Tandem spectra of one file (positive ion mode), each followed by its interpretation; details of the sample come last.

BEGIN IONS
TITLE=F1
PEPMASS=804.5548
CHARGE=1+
184.0166 999 C7H7NO3P+
744.5170 133
804.5583 99 precursor
745.4863 51
787.5676 17
743.5504 15
620.5027 14
786.5721 14
494.3784 12
END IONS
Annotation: Tentative composition C46H79NO8P+. A better scan would help confirm this. Elutes at 16.5 min.

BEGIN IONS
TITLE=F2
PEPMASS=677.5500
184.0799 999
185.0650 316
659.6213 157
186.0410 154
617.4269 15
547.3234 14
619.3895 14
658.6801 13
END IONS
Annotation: Tentative composition C37H76N2O6P+. The selected precursor is its M+2 isotope peak. Elutes at 16.2 min.

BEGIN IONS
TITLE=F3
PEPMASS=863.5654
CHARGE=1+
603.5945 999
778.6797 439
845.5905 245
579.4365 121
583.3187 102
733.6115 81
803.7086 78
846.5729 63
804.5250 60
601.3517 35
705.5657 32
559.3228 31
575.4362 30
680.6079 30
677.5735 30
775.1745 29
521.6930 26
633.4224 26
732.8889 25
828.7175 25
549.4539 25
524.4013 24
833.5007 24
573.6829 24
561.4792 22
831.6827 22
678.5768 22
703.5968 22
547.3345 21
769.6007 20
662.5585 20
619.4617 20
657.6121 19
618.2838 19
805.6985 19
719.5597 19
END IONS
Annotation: Tentative composition C45H84O13P+. A better scan would help confirm this. Elutes at 17.4 min.

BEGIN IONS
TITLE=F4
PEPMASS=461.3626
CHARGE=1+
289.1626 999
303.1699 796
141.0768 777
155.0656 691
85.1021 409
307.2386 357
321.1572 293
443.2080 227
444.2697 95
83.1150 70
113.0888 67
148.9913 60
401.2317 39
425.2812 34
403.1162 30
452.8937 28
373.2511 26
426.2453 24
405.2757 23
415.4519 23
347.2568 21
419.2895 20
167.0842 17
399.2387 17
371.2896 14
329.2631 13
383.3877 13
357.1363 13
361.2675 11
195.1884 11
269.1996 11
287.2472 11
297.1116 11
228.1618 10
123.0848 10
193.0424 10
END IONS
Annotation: Composition C29H49O4+; not identified further. A better scan would help confirm this. Much of the strong signal is not assigned to this ion. Elutes at 16.6 min.

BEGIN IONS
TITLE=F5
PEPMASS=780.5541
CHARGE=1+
184.0313 999
720.5651 626
721.5524 268 C43H78O6P+ loss of CHNO2
596.5441 74
719.6858 71
597.6331 36
494.3439 13
595.5439 13
722.3430 11
END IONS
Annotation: Probably PC 36:5, C44H78NO8P, as [M+H]+. Elutes at 17.2 min.

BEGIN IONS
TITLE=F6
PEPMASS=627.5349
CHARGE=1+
341.3055 999 C21H41O3+
627.5352 386 precursor
95.0853 323 C7H11+
119.0856 234 C9H11+
203.1796 196 C15H23+
91.0540 188 C7H7+
109.1012 187 C8H13+
133.1013 180 C10H13+
105.0698 168 C8H9+
395.3157 109 C24H43O4+
93.0697 106 C7H9+
97.1010 102 C7H13+
123.1169 95 C9H15+
131.0856 92 C10H11+
121.1012 89 C9H13+
147.1170 79 C11H15+
107.0854 75 C8H11+
117.0698 71 C9H9+
269.2269 61 C20H29+
267.2690 60 C18H35O+
171.1171 59 C13H15+
137.1328 57 C10H17+
145.1012 53 C11H13+
111.1167 52 C8H15+
157.1013 44 C12H13+
129.0697 38
175.1481 37
135.1169 36
159.1165 32
161.1325 32
185.1323 31
149.1327 28
97.0650 28
143.0854 26
123.0807 26
151.1481 25
END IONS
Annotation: Tentative composition C41H71O4+. Elutes at 17.3 min.

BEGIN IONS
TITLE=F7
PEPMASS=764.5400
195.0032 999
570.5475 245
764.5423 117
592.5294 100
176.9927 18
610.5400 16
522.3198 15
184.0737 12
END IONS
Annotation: Tentative composition C40H79NO10P+. A better scan would help confirm this. Much of the strong signal is not assigned to this ion. Elutes at 16.2 min.

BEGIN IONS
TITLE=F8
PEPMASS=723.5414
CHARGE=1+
540.4758 999
664.4681 393 C36H68NNaO6P+ loss of C3H9N
146.9820 113 C2H5NaO4P+
723.5436 36 precursor
518.4937 25
500.4828 24
END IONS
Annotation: Tentatively the lipid SM 34:2;O2 (C39H77N2O6P, [M+Na]+). Elutes at 16.5 min.

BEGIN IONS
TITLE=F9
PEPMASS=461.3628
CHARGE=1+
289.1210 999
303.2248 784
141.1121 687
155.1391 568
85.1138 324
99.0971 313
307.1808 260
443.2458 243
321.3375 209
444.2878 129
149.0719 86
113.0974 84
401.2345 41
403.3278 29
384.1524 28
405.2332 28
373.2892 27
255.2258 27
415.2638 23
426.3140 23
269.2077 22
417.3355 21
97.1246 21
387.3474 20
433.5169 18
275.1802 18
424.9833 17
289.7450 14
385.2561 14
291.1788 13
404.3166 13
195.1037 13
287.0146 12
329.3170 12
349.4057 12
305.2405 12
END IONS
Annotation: Tentative composition C29H49O4+. A better scan would help confirm this. Much of the strong signal is not assigned to this ion. Elutes at 16.9 min.

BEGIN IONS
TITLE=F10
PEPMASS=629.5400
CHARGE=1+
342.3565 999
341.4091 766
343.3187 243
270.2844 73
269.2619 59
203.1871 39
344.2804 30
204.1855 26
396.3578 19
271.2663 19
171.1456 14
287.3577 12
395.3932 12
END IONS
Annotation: Tentative composition C41H71O4+. The selected precursor is its M+2 isotope peak. Elutes at 17.1 min.

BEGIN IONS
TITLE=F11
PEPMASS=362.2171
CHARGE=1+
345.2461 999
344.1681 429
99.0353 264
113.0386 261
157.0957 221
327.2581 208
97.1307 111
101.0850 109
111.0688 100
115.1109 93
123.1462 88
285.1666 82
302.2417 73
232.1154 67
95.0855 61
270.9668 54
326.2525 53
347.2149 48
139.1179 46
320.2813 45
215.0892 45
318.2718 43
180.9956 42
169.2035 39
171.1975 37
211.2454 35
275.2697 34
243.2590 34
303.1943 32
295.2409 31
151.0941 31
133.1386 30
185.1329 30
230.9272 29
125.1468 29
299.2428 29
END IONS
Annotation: Composition C17H32NO7+; not identified further. A better scan would help confirm this. Elutes at 17.0 min.

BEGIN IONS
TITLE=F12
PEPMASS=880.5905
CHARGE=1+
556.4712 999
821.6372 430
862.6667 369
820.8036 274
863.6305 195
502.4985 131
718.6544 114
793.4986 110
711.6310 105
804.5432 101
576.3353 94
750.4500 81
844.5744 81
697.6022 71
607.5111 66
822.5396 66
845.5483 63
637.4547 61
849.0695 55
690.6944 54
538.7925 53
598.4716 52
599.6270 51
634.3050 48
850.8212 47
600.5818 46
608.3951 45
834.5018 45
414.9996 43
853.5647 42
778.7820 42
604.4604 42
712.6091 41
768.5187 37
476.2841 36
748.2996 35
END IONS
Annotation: Tentative composition C45H87NO13P+. A better scan would help confirm this. Elutes at 17.3 min.

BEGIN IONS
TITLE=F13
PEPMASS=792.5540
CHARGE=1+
184.0156 999 C7H7NO3P+
732.5880 24
774.6555 22
775.6217 19
524.3697 15
733.5767 13
773.8621 11
END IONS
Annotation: Probably PE 40:6, C45H78NO8P, as [M+H]+. Elutes at 17.4 min.

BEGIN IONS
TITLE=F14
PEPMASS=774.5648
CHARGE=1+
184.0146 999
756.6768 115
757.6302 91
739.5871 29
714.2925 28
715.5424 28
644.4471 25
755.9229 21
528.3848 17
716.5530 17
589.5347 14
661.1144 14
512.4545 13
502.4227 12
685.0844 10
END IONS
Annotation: Tentative composition C42H81NO9P+. Likely class: Glycerophospholipids. A better scan would help confirm this. Elutes at 16.8 min.

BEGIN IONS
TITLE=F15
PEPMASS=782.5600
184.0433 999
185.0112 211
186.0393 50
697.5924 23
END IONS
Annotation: Tentatively the lipid PC 36:5 (C44H78NO8P, [M+H]+). The selected precursor is its M+2 isotope peak. Elutes at 16.3 min.

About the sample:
Source: Homo sapiens
Acquired on: LTQ Velos ETD
Clinical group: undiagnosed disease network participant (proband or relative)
Material: blood plasma
Method: LC-MS/MS lipidomics positive mode
Data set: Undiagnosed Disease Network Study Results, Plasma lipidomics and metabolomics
